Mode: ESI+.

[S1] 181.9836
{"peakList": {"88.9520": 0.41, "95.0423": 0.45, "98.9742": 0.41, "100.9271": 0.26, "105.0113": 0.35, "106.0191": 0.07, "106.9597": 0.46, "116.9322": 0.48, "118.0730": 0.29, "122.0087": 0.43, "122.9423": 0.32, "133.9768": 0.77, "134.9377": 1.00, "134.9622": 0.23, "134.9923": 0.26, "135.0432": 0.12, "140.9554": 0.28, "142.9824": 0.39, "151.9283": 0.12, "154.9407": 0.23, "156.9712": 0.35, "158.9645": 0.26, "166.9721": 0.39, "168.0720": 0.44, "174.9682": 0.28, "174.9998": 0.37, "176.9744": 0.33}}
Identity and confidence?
Reads as inorganic or metal-containing ion. Retention time: 3.0 min.

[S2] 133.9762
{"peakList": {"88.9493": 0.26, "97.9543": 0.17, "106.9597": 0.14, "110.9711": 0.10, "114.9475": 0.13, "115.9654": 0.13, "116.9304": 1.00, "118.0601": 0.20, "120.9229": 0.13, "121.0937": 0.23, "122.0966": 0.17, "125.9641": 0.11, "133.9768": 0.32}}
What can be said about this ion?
Reads as inorganic or metal-containing ion. Retention time: 3.0 min.

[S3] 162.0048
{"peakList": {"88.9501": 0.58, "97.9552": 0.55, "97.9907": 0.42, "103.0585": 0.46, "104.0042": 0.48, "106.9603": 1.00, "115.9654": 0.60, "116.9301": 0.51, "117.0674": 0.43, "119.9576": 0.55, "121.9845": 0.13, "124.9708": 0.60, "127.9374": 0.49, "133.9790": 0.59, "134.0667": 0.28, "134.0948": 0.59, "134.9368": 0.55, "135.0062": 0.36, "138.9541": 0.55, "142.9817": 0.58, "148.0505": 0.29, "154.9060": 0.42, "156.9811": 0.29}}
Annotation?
Reads as inorganic or metal-containing ion. Retention time: 2.9 min.

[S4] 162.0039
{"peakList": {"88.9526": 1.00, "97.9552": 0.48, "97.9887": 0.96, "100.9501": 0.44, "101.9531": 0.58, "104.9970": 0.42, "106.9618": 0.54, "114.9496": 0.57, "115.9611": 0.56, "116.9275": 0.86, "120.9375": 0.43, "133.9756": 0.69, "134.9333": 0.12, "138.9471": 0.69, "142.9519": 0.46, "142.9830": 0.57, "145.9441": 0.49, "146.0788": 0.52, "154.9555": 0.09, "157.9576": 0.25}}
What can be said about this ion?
Reads as inorganic or metal-containing ion. Retention time: 2.8 min.

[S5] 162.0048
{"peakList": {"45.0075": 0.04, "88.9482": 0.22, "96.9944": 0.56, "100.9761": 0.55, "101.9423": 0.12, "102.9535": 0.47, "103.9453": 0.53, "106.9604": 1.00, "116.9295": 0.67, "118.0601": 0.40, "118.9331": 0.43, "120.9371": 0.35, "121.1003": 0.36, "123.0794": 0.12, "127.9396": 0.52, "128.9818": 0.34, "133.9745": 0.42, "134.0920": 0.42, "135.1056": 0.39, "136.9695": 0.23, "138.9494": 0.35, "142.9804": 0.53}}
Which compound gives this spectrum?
Reads as inorganic or metal-containing ion. Retention time: 3.0 min.

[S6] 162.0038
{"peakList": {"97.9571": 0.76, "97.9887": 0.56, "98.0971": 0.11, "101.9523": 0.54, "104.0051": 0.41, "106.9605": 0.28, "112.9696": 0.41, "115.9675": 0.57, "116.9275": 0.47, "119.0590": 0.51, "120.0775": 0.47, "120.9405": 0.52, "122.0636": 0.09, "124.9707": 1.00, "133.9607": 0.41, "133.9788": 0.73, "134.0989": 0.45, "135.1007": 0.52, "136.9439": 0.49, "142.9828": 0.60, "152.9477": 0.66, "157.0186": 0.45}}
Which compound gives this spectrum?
Reads as inorganic or metal-containing ion. Retention time: 3.0 min.

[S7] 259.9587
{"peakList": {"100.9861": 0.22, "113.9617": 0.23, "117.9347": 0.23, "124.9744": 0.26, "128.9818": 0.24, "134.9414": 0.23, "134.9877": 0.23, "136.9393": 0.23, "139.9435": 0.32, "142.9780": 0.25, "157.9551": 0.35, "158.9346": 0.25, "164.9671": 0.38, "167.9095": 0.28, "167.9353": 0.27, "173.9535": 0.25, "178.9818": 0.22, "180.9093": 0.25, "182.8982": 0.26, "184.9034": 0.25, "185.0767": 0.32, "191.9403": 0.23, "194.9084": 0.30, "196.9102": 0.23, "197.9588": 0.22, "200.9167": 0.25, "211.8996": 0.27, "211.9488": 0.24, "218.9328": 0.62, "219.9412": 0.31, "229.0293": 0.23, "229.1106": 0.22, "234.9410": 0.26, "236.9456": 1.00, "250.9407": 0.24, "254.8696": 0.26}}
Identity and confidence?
Reads as inorganic or metal-containing ion. Retention time: 3.0 min.

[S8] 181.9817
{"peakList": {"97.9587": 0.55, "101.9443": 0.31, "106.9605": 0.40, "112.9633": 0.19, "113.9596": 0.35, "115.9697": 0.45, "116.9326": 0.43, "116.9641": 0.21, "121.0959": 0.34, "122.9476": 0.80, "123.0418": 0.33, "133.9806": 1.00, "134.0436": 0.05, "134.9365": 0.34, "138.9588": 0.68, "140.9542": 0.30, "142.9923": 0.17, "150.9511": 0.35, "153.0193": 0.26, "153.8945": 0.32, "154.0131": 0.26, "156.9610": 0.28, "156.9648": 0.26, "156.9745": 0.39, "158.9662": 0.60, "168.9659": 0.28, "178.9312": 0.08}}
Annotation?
Reads as inorganic or metal-containing ion. Retention time: 3.1 min.

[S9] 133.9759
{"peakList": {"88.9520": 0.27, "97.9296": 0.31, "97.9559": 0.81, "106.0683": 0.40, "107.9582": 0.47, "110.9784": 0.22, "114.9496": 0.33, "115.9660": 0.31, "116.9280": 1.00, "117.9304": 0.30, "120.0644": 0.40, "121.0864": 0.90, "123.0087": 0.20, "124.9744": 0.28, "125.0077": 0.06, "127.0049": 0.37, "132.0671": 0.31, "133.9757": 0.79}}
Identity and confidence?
Reads as inorganic or metal-containing ion. Retention time: 3.1 min.

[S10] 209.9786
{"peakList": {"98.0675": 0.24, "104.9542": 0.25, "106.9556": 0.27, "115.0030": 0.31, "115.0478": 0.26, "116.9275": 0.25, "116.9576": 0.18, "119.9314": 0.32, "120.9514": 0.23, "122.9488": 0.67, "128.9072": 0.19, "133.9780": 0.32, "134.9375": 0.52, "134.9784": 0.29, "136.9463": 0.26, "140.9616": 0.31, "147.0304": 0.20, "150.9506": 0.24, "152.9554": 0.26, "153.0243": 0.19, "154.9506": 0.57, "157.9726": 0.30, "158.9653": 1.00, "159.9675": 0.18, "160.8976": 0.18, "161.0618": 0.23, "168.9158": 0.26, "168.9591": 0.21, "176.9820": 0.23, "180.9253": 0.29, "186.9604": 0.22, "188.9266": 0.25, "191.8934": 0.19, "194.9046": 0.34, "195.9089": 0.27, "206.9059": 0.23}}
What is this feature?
Reads as inorganic or metal-containing ion. Retention time: 2.8 min.

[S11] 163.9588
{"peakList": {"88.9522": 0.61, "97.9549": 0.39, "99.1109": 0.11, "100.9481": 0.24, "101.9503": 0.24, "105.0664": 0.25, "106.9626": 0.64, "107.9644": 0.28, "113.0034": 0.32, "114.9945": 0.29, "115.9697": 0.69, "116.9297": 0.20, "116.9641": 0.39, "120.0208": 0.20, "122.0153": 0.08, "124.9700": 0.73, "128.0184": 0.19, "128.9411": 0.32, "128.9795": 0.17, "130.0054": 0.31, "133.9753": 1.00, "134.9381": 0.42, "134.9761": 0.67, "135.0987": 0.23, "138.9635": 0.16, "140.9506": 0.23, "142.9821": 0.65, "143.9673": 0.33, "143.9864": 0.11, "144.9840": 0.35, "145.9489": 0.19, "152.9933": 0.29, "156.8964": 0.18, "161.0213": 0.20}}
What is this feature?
Reads as inorganic or metal-containing ion. Retention time: 2.8 min.

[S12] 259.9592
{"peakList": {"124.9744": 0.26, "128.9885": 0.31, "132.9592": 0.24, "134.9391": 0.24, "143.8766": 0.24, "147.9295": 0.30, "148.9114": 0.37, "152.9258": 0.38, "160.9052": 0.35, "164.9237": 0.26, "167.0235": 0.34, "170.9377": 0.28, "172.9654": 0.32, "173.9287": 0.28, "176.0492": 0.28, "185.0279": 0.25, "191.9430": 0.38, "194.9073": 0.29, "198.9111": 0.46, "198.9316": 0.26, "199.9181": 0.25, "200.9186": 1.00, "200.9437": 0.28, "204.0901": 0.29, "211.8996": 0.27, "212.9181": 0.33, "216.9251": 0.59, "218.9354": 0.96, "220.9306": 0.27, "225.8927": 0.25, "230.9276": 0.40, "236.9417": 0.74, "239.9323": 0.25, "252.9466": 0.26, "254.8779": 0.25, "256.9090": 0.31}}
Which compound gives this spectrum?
Reads as inorganic or metal-containing ion. Retention time: 3.0 min.

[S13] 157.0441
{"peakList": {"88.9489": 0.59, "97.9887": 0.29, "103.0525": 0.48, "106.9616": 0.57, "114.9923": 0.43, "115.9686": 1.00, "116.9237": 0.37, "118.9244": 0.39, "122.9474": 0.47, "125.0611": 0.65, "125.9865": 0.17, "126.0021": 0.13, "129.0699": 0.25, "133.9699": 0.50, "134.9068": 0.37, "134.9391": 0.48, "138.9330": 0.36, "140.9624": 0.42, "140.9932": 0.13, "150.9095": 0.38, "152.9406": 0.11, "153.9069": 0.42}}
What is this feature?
Neutral losses: CH5N to 126.0021. Retention time: 3.0 min.

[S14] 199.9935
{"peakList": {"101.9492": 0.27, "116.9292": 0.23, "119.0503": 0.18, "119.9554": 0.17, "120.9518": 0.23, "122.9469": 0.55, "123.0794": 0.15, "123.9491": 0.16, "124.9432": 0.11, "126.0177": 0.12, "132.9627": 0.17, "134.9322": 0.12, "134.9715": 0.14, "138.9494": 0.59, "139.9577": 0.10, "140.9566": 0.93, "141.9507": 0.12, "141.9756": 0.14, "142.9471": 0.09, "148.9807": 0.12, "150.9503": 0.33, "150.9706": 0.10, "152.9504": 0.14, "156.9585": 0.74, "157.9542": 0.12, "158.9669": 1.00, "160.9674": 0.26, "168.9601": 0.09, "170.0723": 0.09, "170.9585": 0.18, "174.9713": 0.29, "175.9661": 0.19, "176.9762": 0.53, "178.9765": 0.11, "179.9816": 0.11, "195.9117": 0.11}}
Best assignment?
Reads as inorganic or metal-containing ion. Retention time: 3.0 min.

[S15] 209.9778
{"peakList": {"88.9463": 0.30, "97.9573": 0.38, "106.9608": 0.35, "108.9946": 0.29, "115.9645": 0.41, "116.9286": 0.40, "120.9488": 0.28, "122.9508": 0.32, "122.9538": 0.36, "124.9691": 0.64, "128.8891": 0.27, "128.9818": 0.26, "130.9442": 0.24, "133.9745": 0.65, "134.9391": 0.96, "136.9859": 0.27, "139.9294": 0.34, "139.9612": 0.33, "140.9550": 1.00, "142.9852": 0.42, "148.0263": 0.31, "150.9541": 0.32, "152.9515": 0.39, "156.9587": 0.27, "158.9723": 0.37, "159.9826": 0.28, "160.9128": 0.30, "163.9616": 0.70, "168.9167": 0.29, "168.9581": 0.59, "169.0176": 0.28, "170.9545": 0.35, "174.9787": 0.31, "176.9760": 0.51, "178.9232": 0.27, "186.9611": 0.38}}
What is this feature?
Reads as inorganic or metal-containing ion. Retention time: 2.9 min.

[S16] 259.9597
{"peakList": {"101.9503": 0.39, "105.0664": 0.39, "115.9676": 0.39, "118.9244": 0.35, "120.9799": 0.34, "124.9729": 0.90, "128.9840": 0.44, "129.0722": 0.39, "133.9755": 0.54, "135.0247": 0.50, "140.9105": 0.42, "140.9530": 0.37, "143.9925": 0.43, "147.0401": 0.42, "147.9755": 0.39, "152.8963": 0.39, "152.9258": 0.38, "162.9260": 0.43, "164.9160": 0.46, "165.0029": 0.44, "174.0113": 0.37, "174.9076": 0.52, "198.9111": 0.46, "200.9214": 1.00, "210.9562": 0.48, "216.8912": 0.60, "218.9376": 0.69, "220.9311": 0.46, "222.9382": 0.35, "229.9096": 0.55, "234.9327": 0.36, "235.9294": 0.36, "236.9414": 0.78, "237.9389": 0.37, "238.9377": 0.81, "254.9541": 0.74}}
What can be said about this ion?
Reads as inorganic or metal-containing ion. Retention time: 3.1 min.

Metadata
Acquired on: maXis
Run type: blank
Title: CF sinusitis samples
